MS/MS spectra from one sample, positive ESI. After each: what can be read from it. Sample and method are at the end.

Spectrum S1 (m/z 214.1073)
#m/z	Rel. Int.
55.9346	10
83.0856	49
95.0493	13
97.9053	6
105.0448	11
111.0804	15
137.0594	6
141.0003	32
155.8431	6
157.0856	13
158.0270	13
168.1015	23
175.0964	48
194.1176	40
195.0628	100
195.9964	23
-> Ion formula C10H16NO4+; adduct and structure open. Much of the strong signal is not assigned to this ion.

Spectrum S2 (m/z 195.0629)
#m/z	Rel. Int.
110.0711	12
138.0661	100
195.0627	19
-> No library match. No formula scored well. By mass alone: 138.0661 C6H8N3O+.

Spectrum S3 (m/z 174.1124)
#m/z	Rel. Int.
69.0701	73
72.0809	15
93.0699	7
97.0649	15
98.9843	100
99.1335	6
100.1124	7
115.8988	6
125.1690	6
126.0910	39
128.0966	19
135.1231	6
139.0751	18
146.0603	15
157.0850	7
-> Ion formula probably C8H16NO3+. Confidence 0.72.
Annotated peaks: 157.0850 C8H13O3+ loss of NH3 | 139.0751 C8H11O2+ loss of H2O + NH3 | 97.0649 C6H9O+ loss of C2H7NO2 | 93.0699 C7H9+ loss of CH7NO3 | 69.0701 C5H9+

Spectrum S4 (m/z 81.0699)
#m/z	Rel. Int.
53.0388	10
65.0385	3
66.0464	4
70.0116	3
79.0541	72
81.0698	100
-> Ion formula C6H9+; adduct and structure open.

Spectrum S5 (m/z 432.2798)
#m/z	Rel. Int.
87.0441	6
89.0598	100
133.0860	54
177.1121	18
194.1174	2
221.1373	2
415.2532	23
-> [M+NH4]+ of C18H38O10, probably Nonaethylene glycol, OCCOCCOCCOCCOCCOCCOCCOCCOCCO. Class: Organooxygen compounds. Confidence 0.88.
Annotated peaks: 415.2532 C18H39O10+ loss of NH3 | 177.1121 C8H17O4+ (*CCOCCOCCOCCO) | 133.0860 C6H13O3+ (*CCOCCOCCO) | 89.0598 C4H9O2+ (*CCOCCO) | 87.0441 C4H7O2+
Possible structures for C18H38O10 [M+NH4]+ (probability): 88% Nonaethylene glycol, OCCOCCOCCOCCOCCOCCOCCOCCOCCO | 12% none of these

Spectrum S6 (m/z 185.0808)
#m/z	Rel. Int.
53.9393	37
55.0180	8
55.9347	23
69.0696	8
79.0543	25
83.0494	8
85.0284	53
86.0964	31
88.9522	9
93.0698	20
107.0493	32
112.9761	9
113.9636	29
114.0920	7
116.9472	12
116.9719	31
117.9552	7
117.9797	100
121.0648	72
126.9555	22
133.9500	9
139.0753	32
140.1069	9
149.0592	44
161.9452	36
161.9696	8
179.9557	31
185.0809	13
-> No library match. No formula scored well. Mass differences fit 2 H2O to 149.0592, CH2O2 to 139.0753, CH2O2 + H2O to 121.0648. By mass alone: 121.0648 C8H9O+, 107.0493 C7H7O+, 93.0698 C7H9+, 85.0284 C4H5O2+, 83.0494 C5H7O+, 79.0543 C6H7+, 69.0696 C5H9+, 55.0180 C3H3O+.

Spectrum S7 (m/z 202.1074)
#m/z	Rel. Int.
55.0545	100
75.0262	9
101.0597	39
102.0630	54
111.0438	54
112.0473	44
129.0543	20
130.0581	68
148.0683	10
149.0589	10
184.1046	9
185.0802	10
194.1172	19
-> Ion formula probably C9H16NO4+. Confidence 0.89.
Annotated peaks: 185.0802 C9H13O4+ loss of NH3 | 149.0589 C9H9O2+ loss of 2 H2O + NH3 | 129.0543 C6H9O3+ loss of C3H7NO | 111.0438 C6H7O2+ loss of C3H9NO2 | 101.0597 C5H9O2+ | 55.0545 C4H7+

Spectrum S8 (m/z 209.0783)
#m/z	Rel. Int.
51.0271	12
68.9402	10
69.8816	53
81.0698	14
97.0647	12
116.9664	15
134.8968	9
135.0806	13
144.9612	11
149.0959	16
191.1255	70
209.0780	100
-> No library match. No formula scored well. By mass alone: 97.0647 C6H9O+, 81.0698 C6H9+.

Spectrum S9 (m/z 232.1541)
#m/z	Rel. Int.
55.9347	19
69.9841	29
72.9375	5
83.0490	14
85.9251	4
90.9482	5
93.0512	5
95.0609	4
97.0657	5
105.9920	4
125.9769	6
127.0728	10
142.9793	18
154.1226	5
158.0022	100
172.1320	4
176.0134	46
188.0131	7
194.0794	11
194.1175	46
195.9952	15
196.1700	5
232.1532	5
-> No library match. No formula scored well. By mass alone: 154.1226 C9H16NO+, 83.0490 C5H7O+.

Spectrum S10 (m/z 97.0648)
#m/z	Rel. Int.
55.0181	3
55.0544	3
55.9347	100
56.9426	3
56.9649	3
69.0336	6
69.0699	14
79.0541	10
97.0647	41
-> Likely formula C6H8O ([M+H]+, ion C6H9O+). Much of the strong signal is not assigned to this ion.

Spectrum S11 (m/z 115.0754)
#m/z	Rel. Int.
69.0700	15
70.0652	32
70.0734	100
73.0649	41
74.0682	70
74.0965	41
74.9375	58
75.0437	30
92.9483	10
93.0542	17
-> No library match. No formula scored well. Mass differences fit C2H2O to 73.0649, CH2O2 to 69.0700. By mass alone: 75.0437 C3H7O2+, 73.0649 C4H9O+, 70.0652 C4H8N+, 69.0700 C5H9+.

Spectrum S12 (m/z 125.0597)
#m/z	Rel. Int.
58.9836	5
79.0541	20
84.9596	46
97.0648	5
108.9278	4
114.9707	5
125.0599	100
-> Ion formula probably C7H9O2+. The call may need more than this one scan.

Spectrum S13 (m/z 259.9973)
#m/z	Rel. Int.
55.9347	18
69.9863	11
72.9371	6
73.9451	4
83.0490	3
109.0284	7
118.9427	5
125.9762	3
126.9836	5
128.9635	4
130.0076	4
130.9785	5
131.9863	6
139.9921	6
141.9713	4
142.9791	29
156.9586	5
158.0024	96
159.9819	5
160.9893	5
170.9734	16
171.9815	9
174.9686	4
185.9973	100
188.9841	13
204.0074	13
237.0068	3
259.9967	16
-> Probably not a sample metabolite as such: iron adduct ion, FeC8H12O6+. Confidence 0.92.

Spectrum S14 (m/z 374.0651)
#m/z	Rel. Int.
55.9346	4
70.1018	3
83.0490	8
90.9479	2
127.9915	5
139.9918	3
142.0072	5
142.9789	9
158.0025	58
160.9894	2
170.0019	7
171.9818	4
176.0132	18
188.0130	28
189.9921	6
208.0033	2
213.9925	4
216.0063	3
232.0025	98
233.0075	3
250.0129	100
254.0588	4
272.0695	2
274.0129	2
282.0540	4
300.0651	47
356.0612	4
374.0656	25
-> Probably not a sample metabolite as such: iron adduct ion, FeC14H22O8+. Confidence 0.59.

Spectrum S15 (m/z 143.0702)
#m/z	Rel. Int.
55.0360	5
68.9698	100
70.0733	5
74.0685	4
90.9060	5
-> Ion formula probably C7H11O3+. Much of the strong signal is not assigned to this ion.

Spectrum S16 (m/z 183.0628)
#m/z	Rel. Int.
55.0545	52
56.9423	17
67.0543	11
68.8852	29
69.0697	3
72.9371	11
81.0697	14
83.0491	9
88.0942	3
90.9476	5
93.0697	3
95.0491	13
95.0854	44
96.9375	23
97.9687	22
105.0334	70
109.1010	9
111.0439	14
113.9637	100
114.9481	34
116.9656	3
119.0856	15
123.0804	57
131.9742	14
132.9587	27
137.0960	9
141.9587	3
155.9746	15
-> Ion formula probably C7H12NaO4+. The call may need more than this one scan. Much of the strong signal is not assigned to this ion.

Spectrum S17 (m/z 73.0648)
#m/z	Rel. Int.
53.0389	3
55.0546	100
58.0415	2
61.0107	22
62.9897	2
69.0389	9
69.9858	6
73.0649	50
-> Ion formula probably C4H9O+. The call may need more than this one scan. Confidence 0.82.
Annotated peaks: 73.0649 precursor | 55.0546 C4H7+ loss of H2O
Possible structures for C4H8O [M+H]+ (probability): 34% Butanone, CCC(C)=O | 8% 2-methylpropanal, CC(C)C=O | 58% none of these

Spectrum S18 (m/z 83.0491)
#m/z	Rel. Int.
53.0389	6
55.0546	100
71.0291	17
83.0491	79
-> Likely formula C5H6O ([M+H]+, ion C5H7O+). Confidence 0.87.
Annotated peaks: 83.0491 precursor | 55.0546 C4H7+ loss of CO | 53.0389 C4H5+ loss of CH2O

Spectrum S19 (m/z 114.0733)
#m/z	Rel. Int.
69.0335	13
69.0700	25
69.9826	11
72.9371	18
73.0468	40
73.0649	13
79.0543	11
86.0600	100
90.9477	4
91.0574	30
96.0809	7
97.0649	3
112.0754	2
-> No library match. No formula scored well.
